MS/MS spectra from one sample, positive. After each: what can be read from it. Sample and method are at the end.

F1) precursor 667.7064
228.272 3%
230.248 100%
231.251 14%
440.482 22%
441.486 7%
Formula candidates: C43H91N2O2+ (score 0.34, explains 61%). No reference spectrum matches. RT 12.5 min.

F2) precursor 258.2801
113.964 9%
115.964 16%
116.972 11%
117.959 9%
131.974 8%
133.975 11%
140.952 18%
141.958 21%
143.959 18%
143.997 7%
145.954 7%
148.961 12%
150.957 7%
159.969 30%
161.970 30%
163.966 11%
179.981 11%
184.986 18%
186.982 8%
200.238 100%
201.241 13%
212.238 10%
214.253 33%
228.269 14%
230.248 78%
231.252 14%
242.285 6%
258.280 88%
Ion formula probably C16H36NO+. RT 13.3 min.

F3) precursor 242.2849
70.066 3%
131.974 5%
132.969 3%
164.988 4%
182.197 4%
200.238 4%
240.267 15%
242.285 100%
The ion is C16H36N+. A better scan would help confirm this. RT 13.5 min.

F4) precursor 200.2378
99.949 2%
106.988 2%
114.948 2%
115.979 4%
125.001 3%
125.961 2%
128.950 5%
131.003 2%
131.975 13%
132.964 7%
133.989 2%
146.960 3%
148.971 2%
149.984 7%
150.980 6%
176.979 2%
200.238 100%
Ion formula probably C13H30N+. RT 13.5 min.

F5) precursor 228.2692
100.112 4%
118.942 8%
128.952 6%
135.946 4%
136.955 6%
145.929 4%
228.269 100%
Ion formula probably C15H34N+. RT 13.8 min.

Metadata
Source given for the study: food metagenome
Mass spectrometer: maXis
Method: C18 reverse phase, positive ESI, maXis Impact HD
Extract: ethanol-water (9:1)
Project: GFOP - Food - Plate1-26;28
Accession: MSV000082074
